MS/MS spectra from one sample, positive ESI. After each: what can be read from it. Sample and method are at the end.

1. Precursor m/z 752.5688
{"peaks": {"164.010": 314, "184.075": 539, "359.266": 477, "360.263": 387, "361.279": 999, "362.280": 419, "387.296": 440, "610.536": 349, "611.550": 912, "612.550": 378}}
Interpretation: Mass differences fit C2H8NO4P to 611.550. Eluted at 12.6 min.

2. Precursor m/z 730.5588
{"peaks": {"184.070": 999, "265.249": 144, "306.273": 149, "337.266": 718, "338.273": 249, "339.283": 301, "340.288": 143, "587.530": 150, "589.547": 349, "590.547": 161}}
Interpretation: No annotation. Eluted at 10.0 min.

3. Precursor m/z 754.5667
{"peaks": {"146.977": 149, "147.117": [130, "C11H15+"], "184.070": 999, "203.174": 129, "307.296": 162, "361.271": [425, "C23H37O3+"], "362.271": 165, "363.286": [666, "C23H39O3+"], "364.289": 177, "392.288": [218, "C20H43NO4P+"]}}
Interpretation: Tentative composition C43H81NO7P+. This scan alone may not settle the call. Estimated probability 0.64. Eluted at 10.0 min.

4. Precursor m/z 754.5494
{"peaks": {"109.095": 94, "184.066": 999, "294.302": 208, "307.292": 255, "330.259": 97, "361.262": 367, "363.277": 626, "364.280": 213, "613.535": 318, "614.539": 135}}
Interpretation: No annotation. Eluted at 10.6 min.

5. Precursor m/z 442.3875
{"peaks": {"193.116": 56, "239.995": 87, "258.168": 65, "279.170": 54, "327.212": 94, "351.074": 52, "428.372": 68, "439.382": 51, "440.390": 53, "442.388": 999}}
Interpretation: Tentative composition C26H52NO4+. Eluted at 13.6 min.

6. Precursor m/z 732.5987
{"peaks": {"184.075": [999, "C12H10NO+"], "294.323": 126, "307.302": 205, "308.303": [142, "C19H38N3+"], "338.288": 112, "339.296": 898, "340.297": 309, "589.561": [180, "C38H73N2O2+ (C2H10NO4P lost)"], "591.583": 176, "592.583": 96}}
Interpretation: Tentative composition C40H83N3O6P+. Estimated probability 0.61. Eluted at 12.6 min.

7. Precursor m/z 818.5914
{"peaks": {"146.982": 41, "184.071": [999, "C5H15NO4P+"], "185.073": 109, "352.278": 45, "631.560": [98, "C41H75O4+ (C3H10NO6P lost)"], "632.559": 39, "633.577": [145, "C41H77O4+ (C3H8NO6P lost)"], "634.577": 89, "759.518": 58, "760.535": 40}}
Interpretation: Tentative composition C44H85NO10P+. This scan alone may not settle the call. Estimated probability 0.73. Eluted at 11.5 min.

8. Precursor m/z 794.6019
{"peaks": {"124.999": 39, "146.980": 41, "184.072": [999, "C5H15NO4P+"], "185.076": 65, "341.303": 37, "342.308": 38, "605.545": [135, "C39H73O4+ (C7H12NO3P lost)"], "606.552": [395, "C35H77NO4P+ (C11H8O3 lost)"], "607.553": 107, "794.608": [48, "C46H85NO7P+ precursor"]}}
Interpretation: C46H85NO7P+; most likely C46H84NO7P as [M+H]+. No structure assigned. Likely class: Glycerophospholipids. This scan alone may not settle the call. Estimated probability 0.76. Eluted at 10.9 min.

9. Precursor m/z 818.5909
{"peaks": {"184.073": [999, "C5H15NO4P+"], "185.076": 112, "186.076": 30, "631.561": [65, "C41H75O4+ (C3H10NO6P lost)"], "632.564": 62, "633.580": [114, "C41H77O4+ (C3H8NO6P lost)"], "634.582": 64}}
Interpretation: C44H85NO10P+; most likely C44H84NO10P as [M+H]+. No structure assigned. This scan alone may not settle the call. Estimated probability 0.71. Eluted at 11.3 min.

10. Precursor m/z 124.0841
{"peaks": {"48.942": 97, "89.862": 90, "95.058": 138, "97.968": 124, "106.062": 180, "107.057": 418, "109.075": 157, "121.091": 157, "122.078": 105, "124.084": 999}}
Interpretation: Tentative composition C4H11N3Na+. This scan alone may not settle the call. Eluted at 16.3 min.

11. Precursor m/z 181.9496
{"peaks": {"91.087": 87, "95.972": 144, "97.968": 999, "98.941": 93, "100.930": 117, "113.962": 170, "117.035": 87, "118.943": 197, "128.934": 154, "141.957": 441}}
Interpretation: Likely inorganic or metal-containing ion. Estimated probability 0.65. Eluted at 16.7 min.

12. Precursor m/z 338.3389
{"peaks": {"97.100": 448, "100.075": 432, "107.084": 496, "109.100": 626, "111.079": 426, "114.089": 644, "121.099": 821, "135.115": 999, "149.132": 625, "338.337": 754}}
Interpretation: Low-mass fragments fit 97.100 C7H13+. Eluted at 10.6 min.

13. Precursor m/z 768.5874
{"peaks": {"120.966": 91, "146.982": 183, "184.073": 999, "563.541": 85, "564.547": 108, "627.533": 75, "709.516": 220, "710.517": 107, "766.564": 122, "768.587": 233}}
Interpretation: Mass differences fit C3H9N to 709.516. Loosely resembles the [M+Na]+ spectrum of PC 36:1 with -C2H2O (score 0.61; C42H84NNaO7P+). Eluted at 11.2 min.

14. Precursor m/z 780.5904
{"peaks": {"146.983": [149, "C4H4O4P+"], "184.073": [999, "C5H15NO4P+"], "185.077": 97, "186.081": 92, "363.297": 62, "389.306": [210, "C28H39N+•"], "390.307": 118, "392.295": [64, "C27H38NO+"], "599.504": 81, "640.568": 61}}
Interpretation: Tentative composition C45H83NO7P+. This scan alone may not settle the call. Estimated probability 0.79. Eluted at 11.0 min.

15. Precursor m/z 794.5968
{"peaks": {"146.979": 67, "184.071": [999, "C5H15NO4P+"], "185.074": 52, "265.249": 36, "342.302": 33, "605.544": [212, "C39H73O4+ (C7H12NO3P lost)"], "606.546": 352, "607.549": 130, "608.551": 41, "794.598": [69, "C46H85NO7P+ precursor"]}}
Interpretation: Tentative composition C46H85NO7P+. This scan alone may not settle the call. Estimated probability 0.60. Eluted at 10.8 min.

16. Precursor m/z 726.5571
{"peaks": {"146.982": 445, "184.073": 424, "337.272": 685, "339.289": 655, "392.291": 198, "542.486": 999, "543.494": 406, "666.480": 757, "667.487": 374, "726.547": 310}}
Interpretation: Unknown. Eluted at 10.9 min.

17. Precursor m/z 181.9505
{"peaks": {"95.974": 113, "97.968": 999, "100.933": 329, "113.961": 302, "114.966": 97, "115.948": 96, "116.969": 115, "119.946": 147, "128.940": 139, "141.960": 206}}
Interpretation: Likely inorganic or metal-containing ion. Estimated probability 0.65. Eluted at 16.6 min.

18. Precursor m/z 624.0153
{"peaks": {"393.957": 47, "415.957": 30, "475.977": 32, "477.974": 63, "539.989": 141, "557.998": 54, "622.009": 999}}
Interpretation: Likely inorganic or metal-containing ion. Estimated probability 0.80. Eluted at 13.6 min.

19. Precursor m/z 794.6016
{"peaks": {"146.981": 40, "184.072": [999, "C5H15NO4P+"], "185.075": 75, "265.253": 43, "267.266": 35, "605.545": [192, "C39H73O4+ (C7H12NO3P lost)"], "606.552": [381, "C35H77NO4P+ (C11H8O3 lost)"], "607.554": 146, "608.557": 45, "794.603": [38, "C46H85NO7P+ precursor"]}}
Interpretation: A weak lead: PC O-38:5, C46H84NO7P, [M+H]+. This scan alone may not settle the call. Estimated probability 0.70. Eluted at 10.9 min.

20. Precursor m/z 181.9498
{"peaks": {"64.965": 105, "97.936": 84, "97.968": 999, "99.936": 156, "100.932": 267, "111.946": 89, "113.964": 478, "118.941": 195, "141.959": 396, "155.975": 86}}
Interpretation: Likely inorganic or metal-containing ion. Estimated probability 0.80. Eluted at 16.6 min.

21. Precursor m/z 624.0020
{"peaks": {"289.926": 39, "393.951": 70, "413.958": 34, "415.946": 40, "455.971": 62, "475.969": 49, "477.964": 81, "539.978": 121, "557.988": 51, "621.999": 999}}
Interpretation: Likely inorganic or metal-containing ion. Estimated probability 0.80. Eluted at 14.1 min.

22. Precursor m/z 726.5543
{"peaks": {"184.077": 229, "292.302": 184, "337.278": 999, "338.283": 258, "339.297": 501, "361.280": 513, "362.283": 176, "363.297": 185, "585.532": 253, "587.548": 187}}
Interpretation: Mass differences fit C2H8NO4P to 585.532. Eluted at 12.5 min.

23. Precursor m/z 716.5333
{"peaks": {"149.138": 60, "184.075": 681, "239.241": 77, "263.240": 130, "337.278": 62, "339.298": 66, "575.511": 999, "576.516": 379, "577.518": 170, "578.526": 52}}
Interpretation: Mass differences fit C2H8NO4P to 575.511. Low-mass fragments fit 149.138 C5H17N4O+. Eluted at 12.0 min.

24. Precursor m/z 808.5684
{"peaks": {"146.979": [999, "C3HNO6+•"], "184.070": 487, "603.521": 273, "604.528": 123, "625.504": 603, "626.508": 246, "749.494": [518, "C39H74O11P+ (C3H9N lost)"], "750.498": 225, "751.502": 92, "808.568": [699, "C42H83NO11P+ precursor"]}}
Interpretation: C42H83NO11P+; most likely C42H82NO11P as [M+H]+. No structure assigned. This scan alone may not settle the call. Estimated probability 0.70. Eluted at 10.2 min.
Ranked candidates for C42H82NO11P [M+H]+: CCCCCCCCCCCCCCCC(=O)OCC(COP(=O)([O-])OCC[N+](C)(C)C)OC(=O)CCCCCCCC1OOC(CCCCCCCC)O1, p=28%; something else, p=72%

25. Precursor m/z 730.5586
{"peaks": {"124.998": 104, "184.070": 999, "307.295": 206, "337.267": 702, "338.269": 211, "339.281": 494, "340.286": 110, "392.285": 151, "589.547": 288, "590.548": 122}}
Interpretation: No annotation. Eluted at 10.0 min.

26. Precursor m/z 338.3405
{"peaks": {"97.100": [360, "C7H13+"], "100.076": [402, "C5H10NO+"], "107.084": [313, "C8H11+"], "109.100": [365, "C8H13+"], "114.091": [372, "C6H12NO+"], "128.108": 264, "135.117": [533, "C10H15+"], "139.111": [292, "C9H15O+ (C13H29N lost)"], "149.131": [999, "C11H17+ (C11H27NO lost)"], "338.339": [538, "C22H44NO+ precursor"]}}
Interpretation: The ion is C22H44NO+. Estimated probability 0.99. Eluted at 10.5 min.

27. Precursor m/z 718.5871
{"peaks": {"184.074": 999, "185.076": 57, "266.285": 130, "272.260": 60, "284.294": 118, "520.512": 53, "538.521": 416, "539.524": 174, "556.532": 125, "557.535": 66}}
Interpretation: Mass differences fit C6H10O5 to 556.532, C6H12O6 to 538.521. Eluted at 11.3 min.

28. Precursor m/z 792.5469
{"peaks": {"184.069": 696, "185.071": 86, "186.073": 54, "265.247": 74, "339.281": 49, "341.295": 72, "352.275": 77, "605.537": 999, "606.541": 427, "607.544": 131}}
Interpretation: Likely the lipid PE 38:3 (C43H80NO8P, [M+Na]+). This ion alone may not settle the call. Estimated probability 0.80. Eluted at 10.6 min.

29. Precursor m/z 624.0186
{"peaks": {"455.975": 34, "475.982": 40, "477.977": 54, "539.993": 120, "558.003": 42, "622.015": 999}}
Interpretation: Likely inorganic or metal-containing ion. Estimated probability 0.80. Eluted at 9.8 min.

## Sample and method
Organism: Homo sapiens
Mass spectrometer: maXis
Sample: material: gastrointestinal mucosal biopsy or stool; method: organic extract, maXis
Study: Human dataset
Accession: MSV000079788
